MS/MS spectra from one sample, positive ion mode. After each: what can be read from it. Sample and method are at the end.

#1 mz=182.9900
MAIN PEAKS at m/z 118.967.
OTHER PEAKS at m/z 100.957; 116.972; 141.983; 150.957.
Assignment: Reads as inorganic or metal-containing ion. tR 189 s.

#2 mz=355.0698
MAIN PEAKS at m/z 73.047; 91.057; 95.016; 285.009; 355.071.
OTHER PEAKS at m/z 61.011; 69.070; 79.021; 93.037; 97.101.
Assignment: Reads as metal adduct ion. This scan alone may not settle the call. tR 155 s.

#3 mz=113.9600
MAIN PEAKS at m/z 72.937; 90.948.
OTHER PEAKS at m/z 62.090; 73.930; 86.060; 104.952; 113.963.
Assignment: Reads as inorganic or metal-containing ion. tR 200 s.

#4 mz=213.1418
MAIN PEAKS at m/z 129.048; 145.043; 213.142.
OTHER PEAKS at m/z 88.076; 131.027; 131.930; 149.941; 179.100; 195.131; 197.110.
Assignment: Losses from the precursor: H2O to 195.131. No formula scored well. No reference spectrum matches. tR 125 s.

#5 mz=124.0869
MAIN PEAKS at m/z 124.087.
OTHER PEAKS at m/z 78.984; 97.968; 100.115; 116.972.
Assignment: Ion formula probably C6H10N3+. tR 266 s.

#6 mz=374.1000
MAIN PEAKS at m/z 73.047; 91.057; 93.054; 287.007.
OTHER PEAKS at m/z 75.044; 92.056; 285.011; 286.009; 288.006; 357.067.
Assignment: No formula scored well. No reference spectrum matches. tR 166 s.

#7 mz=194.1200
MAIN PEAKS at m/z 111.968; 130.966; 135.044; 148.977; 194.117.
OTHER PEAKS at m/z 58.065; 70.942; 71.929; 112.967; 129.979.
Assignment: C11H16NO2+; most likely C11H15NO2 as [M+H]+. No structure assigned. Much of the strong signal is not assigned to this ion. tR 156 s.

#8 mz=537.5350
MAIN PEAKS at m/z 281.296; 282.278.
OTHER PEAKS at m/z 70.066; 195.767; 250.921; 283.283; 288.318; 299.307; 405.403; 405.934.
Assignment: Tentatively N-[2-(hexadecanoylamino)ethyl]hexadecanamide, CCCCCCCCCCCCCCCC(=O)NCCNC(=O)CCCCCCCCCCCCCCC or a related isomer (C34H68N2O2, [M+H]+). Class: Fatty Acyls. tR 189 s.
Fragment ions: 70.066 = C4H8N+; 281.296 = C18H37N2+; 282.278 = C18H36NO+; 299.307 = C18H39N2O+
Possible structures for C34H68N2O2 [M+H]+ (probability): N-[2-(hexadecanoylamino)ethyl]hexadecanamide, CCCCCCCCCCCCCCCC(=O)NCCNC(=O)CCCCCCCCCCCCCCC, p=0.45; something else, p=0.55

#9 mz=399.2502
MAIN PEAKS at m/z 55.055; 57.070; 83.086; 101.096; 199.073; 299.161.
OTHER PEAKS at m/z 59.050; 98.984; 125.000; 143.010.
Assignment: [M+H]+ of C18H39O7P, probably Tri(butoxyethyl)phosphate, CCCCOCCOP(=O)(OCCOCCCC)OCCOCCCC. Class: Organic phosphoric acids and derivatives. tR 154 s.
Fragment ions: 55.055 = C4H7+; 57.070 = C4H9+ (piece *CCCC); 59.050 = C3H7O+; 83.086 = C6H11+; 98.984 = H4O4P+; 101.096 = C6H13O+ (piece *CCOCCCC); 125.000 = C2H6O4P+; 143.010 = C2H8O5P+; 199.073 = C6H16O5P+; 299.161 = C12H28O6P+ (piece *OP(=O)(OCCOCCCC)OCCOCCCC)
Possible structures for C18H39O7P [M+H]+ (probability): Tri(butoxyethyl)phosphate, CCCCOCCOP(=O)(OCCOCCCC)OCCOCCCC, p=0.78; something else, p=0.22

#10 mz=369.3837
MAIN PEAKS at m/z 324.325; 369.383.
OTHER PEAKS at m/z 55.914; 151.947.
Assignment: C23H49N2O+; most likely C23H48N2O as [M+H]+. No structure assigned. tR 150 s.
Fragment ions: 324.325 = C21H42NO+ loss of C2H7N; 369.383 = C23H49N2O+ (precursor)
Possible structures for C23H48N2O [M+H]+ (probability): Stearamidopropyl dimethylamine, CCCCCCCCCCCCCCCCCC(=O)NCCCN(C)C, p=0.30; N-[3-(dimethylamino)propyl]-16-methylheptadecanamide, CC(C)CCCCCCCCCCCCCCC(=O)NCCCN(C)C, p=0.30; N-[1-(dimethylamino)propan-2-yl]octadecanamide, CCCCCCCCCCCCCCCCCC(=O)NC(C)CN(C)C, p=0.09; something else, p=0.31

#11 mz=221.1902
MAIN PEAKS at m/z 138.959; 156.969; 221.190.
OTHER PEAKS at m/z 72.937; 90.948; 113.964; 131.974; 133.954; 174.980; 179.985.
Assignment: Reads as inorganic or metal-containing ion. tR 132 s.

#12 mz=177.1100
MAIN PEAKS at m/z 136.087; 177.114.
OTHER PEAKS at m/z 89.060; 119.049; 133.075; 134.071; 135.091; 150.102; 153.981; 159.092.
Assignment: No formula scored well. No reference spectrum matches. tR 346 s.

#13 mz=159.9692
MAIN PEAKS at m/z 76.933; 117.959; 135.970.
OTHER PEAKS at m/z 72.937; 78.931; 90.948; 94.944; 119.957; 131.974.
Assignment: Reads as inorganic or metal-containing ion. tR 135 s.

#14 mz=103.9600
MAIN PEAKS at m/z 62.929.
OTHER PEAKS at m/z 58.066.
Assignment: Reads as inorganic or metal-containing ion. This scan alone may not settle the call. tR 140 s.

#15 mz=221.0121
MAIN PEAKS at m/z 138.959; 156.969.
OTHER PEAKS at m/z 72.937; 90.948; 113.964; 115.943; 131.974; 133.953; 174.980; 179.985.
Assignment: Reads as inorganic or metal-containing ion. tR 136 s.

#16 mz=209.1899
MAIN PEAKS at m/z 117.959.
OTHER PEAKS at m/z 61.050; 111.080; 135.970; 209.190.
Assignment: Ion formula probably C14H25O+. This scan alone may not settle the call. Much of the strong signal is not assigned to this ion. tR 159 s.

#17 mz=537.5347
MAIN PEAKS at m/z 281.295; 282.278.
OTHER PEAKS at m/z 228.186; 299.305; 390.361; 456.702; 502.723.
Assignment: Tentatively N-[2-(hexadecanoylamino)ethyl]hexadecanamide, CCCCCCCCCCCCCCCC(=O)NCCNC(=O)CCCCCCCCCCCCCCC or a related isomer (C34H68N2O2, [M+H]+). Class: Fatty Acyls. tR 314 s.
Fragment ions: 281.295 = C18H37N2+; 282.278 = C18H36NO+; 299.305 = C18H39N2O+
Possible structures for C34H68N2O2 [M+H]+ (probability): N-[2-(hexadecanoylamino)ethyl]hexadecanamide, CCCCCCCCCCCCCCCC(=O)NCCNC(=O)CCCCCCCCCCCCCCC, p=0.42; 2-hexyl-N-[2-(2-hexyldecanoylamino)ethyl]decanamide, CCCCCCCCC(CCCCCC)C(=O)NCCNC(=O)C(CCCCCC)CCCCCCCC, p=0.04; something else, p=0.54

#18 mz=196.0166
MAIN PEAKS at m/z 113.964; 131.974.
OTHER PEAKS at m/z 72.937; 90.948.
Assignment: Reads as inorganic or metal-containing ion. tR 143 s.

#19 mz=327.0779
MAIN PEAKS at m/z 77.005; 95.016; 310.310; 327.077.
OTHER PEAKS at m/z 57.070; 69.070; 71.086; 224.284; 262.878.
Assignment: No formula scored well. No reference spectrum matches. tR 152 s.

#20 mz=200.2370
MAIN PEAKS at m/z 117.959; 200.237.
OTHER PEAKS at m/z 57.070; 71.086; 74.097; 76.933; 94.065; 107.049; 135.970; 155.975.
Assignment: Ion formula probably C13H30N+. tR 141 s.

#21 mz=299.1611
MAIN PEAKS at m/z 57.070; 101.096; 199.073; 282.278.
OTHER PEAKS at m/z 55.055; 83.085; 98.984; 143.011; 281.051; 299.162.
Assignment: The ion is C12H28O6P+. Class: Organic phosphoric acids and derivatives. tR 155 s.
Fragment ions: 55.055 = C4H7+; 57.070 = C4H9+; 83.085 = C6H11+; 98.984 = H4O4P+; 101.096 = C6H13O+ loss of C6H15O5P; 143.011 = C2H8O5P+ loss of C10H20O; 199.073 = C6H16O5P+ loss of C6H12O; 299.162 = C12H28O6P+ (precursor)

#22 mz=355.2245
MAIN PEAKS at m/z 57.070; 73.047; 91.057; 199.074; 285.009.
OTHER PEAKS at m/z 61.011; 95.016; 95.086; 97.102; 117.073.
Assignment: Ion formula probably C16H36O6P+. This scan alone may not settle the call. Much of the strong signal is not assigned to this ion. tR 154 s.

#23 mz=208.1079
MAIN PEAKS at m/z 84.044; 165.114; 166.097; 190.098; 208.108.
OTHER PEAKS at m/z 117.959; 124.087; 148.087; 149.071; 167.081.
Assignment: C10H14N3O2+; most likely C10H13N3O2 as [M+H]+. No structure assigned. tR 346 s.
Fragment ions: 84.044 = C4H6NO+ loss of C6H8N2O; 124.087 = C6H10N3+ loss of C4H4O2; 148.087 = C8H10N3+ loss of C2H4O2; 149.071 = C8H9N2O+ loss of C2H5NO; 166.097 = C8H12N3O+ loss of C2H2O; 167.081 = C8H11N2O2+ loss of C2H3N; 190.098 = C10H12N3O+ loss of H2O; 208.108 = C10H14N3O2+ (precursor)
Possible structures for C10H13N3O2 [M+H]+ (probability): N-(3-acetamido-5-aminophenyl)acetamide, CC(=O)Nc1cc(N)cc(NC(C)=O)c1, p=0.15; N-(4-acetamido-3-aminophenyl)acetamide, CC(=O)Nc1ccc(NC(C)=O)c(N)c1, p=0.07; N-(5-acetyl-2,6-dimethylpyrimidin-4-yl)acetamide, CC(=O)Nc1nc(C)nc(C)c1C(C)=O, p=0.04; N-(3-acetamido-4-aminophenyl)acetamide, CC(=O)Nc1ccc(N)c(NC(C)=O)c1, p=0.03; something else, p=0.71

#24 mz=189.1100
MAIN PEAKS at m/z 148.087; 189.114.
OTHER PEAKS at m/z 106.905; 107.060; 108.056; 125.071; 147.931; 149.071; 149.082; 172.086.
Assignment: No formula scored well. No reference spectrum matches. tR 347 s.

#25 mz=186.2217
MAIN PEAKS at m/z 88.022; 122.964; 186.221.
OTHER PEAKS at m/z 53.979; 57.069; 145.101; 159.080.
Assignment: The ion is C12H28N+. tR 136 s.

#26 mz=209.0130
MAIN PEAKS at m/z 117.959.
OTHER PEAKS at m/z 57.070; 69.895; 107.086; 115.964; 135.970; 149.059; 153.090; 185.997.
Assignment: Reads as inorganic or metal-containing ion. tR 146 s.

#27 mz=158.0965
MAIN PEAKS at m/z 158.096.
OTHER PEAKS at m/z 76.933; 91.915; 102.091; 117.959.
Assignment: Reads as inorganic or metal-containing ion. This scan alone may not settle the call. tR 164 s.

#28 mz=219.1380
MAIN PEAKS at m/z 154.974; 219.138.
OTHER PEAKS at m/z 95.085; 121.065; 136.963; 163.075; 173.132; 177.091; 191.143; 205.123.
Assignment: The ion is C14H19O2+. This scan alone may not settle the call. tR 143 s.
Fragment ions: 95.085 = C7H11+ loss of C7H8O2; 121.065 = C8H9O+ loss of C6H10O; 163.075 = C10H11O2+ loss of C4H8; 173.132 = C13H17+ loss of CH2O2; 177.091 = C11H13O2+ loss of C3H6; 191.143 = C13H19O+ loss of CO; 205.123 = C13H17O2+ loss of CH2; 219.138 = C14H19O2+ (precursor)

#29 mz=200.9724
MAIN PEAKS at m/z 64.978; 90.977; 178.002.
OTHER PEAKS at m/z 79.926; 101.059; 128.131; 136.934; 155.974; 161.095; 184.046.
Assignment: Reads as inorganic or metal-containing ion. tR 348 s.

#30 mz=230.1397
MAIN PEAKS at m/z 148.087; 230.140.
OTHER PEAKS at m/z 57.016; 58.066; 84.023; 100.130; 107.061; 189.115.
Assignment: C12H16N5+; most likely C12H15N5 as [M+H]+. No structure assigned. tR 345 s.
Fragment ions: 58.066 = C3H8N+ loss of C9H8N4; 107.061 = C6H7N2+ loss of C6H9N3; 148.087 = C8H10N3+ loss of C4H6N2; 230.140 = C12H16N5+ (precursor)
Possible structures for C12H15N5 [M+H]+ (probability): Cc1cc(Nc2cc(C)nc(C)n2)nc(C)n1, p=0.20; something else, p=0.80

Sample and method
Mass spectrometer: Q Exactive
Method: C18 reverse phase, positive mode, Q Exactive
Run type: blank
Data set: ONR Primary - Stool
MassIVE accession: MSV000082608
